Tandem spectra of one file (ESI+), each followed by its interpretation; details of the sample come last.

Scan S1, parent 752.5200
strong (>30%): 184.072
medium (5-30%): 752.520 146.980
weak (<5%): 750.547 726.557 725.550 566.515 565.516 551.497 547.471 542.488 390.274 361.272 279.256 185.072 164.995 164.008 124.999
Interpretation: C42H75NO8P+; most likely C42H74NO8P as [M+H]+. No structure assigned. Class: Glycerophospholipids. This scan alone may not settle the call. RT = 793 s

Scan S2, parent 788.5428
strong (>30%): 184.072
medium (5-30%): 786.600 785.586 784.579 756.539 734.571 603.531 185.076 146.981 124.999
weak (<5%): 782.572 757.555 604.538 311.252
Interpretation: Tentatively the lipid PC 34:3;O2 (C42H78NO10P, [M+H]+). RT = 678 s.
Peaks: 603.531 = C39H71O4+

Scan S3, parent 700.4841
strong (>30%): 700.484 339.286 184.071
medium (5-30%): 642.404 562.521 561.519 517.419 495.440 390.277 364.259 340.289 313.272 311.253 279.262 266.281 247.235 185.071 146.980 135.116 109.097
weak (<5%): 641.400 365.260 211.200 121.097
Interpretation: C38H71NO8P+; most likely C38H70NO8P as [M+H]+. No structure assigned. This scan alone may not settle the call. RT = 725 s.
Peaks: 135.116 = C10H15+; 313.272 = C19H37O3+; 339.286 = C21H39O3+; 390.277 = C20H41NO4P+; 495.440 = C31H59O4+; 700.484 = precursor

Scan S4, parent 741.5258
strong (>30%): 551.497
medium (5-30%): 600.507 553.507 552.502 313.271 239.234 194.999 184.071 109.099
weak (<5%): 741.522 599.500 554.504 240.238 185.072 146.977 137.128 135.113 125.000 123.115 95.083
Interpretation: Ion formula probably C41H75NO8P+. What was isolated is the M+1 isotope of that ion. RT = 756 s

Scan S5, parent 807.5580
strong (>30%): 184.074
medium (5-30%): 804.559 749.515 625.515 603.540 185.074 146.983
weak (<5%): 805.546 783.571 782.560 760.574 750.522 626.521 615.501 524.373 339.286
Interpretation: Ion formula probably C45H80N2O8P+. RT = 736 s

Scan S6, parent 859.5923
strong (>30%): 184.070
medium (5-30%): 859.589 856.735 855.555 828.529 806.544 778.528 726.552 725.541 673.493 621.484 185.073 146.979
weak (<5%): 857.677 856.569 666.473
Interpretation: Ion formula probably C49H84N2O8P+. Another ion of the same compound would help confirm this. RT = 828 s

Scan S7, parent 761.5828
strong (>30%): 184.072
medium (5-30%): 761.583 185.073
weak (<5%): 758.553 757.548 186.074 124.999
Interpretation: Tentatively the lipid PC 34:1 (C42H82NO8P, [M+H]+). What was isolated is the M+1 isotope of that ion. RT = 826 s

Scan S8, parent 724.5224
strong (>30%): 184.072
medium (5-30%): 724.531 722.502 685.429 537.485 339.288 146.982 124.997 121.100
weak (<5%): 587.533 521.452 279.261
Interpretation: Ion formula probably C39H76NNaO7P+. Another ion of the same compound would help confirm this. RT = 731 s.
Peaks: 587.533 = C37H72NaO3+

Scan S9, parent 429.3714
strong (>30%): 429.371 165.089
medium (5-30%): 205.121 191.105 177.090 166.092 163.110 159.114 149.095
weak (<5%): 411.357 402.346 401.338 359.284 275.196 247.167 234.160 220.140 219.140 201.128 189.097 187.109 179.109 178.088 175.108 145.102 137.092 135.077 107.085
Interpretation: Composition C29H49O2+; not identified further. This scan alone may not settle the call. RT = 758 s.
Peaks: 107.085 = C8H11+; 149.095 = C10H13O+; 163.110 = C11H15O+; 165.089 = C10H13O2+; 177.090 = C11H13O2+; 187.109 = C13H15O+; 191.105 = C12H15O2+; 201.128 = C14H17O+; 205.121 = C13H17O2+; 247.167 = C16H23O2+; 401.338 = C27H45O2+ loss of C2H4; 411.357 = C29H47O+ loss of H2O; 429.371 = precursor

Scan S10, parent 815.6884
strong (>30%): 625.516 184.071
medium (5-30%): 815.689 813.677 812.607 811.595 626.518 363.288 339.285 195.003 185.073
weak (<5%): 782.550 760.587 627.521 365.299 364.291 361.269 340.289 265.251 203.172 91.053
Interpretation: Ion formula probably C47H96N2O6P+. RT = 725 s.
Peaks: 339.285 = C21H39O3+; 815.689 = precursor

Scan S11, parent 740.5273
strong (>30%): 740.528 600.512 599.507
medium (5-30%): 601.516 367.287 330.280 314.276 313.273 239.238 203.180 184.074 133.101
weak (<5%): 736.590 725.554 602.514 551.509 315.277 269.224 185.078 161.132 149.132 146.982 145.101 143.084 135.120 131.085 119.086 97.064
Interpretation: Tentative formulas, best first: C41H74NO10+ (score 0.26, explains 83%). Mass differences fit C2H8NO4P to 599.507. RT = 796 s

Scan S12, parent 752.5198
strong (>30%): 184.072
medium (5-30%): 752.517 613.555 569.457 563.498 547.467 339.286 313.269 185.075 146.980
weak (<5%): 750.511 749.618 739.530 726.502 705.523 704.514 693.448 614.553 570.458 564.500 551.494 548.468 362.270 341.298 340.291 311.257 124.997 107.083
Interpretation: Ion formula probably C40H76NNaO8P+. Class: Glycerophospholipids. RT = 751 s.
Peaks: 569.457 = C37H61O4+; 613.555 = C39H74NaO3+

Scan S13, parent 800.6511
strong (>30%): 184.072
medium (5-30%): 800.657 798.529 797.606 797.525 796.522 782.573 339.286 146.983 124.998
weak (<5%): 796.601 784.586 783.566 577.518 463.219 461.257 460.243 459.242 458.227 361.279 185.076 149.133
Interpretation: Likely the lipid PC O-38:2 (C46H90NO7P, [M+H]+). RT = 720 s.
Peaks: 149.133 = C11H17+; 339.286 = C21H39O3+; 800.657 = precursor

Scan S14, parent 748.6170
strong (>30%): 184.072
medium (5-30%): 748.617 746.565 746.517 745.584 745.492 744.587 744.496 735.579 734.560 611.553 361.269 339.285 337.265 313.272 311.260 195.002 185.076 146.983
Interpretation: Tentatively the lipid PC O-34:0 (C42H86NO7P, [M+H]+). RT = 720 s.
Peaks: 313.272 = C19H37O3+; 339.285 = C21H39O3+; 361.269 = C23H37O3+; 748.617 = precursor

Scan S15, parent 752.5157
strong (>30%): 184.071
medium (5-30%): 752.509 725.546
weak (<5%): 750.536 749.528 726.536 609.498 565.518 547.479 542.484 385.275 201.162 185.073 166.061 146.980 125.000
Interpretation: C42H75NO8P+; most likely C42H74NO8P as [M+H]+. No structure assigned. RT = 826 s

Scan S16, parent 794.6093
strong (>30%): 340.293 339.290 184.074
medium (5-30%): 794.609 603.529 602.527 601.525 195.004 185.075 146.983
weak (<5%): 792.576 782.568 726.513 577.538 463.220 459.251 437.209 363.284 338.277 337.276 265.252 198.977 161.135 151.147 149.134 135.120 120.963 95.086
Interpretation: C46H85NO7P+; most likely C46H84NO7P as [M+H]+. No structure assigned. Class: Glycerophospholipids. This scan alone may not settle the call. RT = 737 s.
Peaks: 195.004 = C5H8O6P+; 265.252 = C18H33O+; 459.251 = C23H40O7P+; 602.527 = C35H73NO4P+; 794.609 = precursor

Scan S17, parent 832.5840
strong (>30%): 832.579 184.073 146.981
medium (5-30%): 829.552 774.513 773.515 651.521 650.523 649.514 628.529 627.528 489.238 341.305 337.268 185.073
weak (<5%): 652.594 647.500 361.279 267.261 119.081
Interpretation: Ion formula probably C46H84NNaO8P+. Class: Glycerophospholipids. RT = 696 s.
Peaks: 337.268 = C19H38NaO3+; 341.305 = C21H41O3+; 489.238 = C25H39NaO6P+; 832.579 = precursor

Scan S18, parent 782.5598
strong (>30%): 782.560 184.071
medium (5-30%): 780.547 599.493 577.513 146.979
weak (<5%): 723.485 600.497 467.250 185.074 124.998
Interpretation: Ion formula probably C44H81NO8P+. RT = 727 s

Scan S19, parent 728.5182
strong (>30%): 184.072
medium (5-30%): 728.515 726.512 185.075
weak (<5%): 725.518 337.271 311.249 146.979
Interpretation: C40H75NO8P+; most likely C40H74NO8P as [M+H]+. No structure assigned. Class: Glycerophospholipids. RT = 696 s

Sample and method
Species: Homo sapiens
Mass spectrometer: maXis
Extract: ethyl acetate:methanol:water 2:2:1
Clinical group: cystic fibrosis
Material: lung tissue
Study: Cystic Fibrosis Human lung tissue
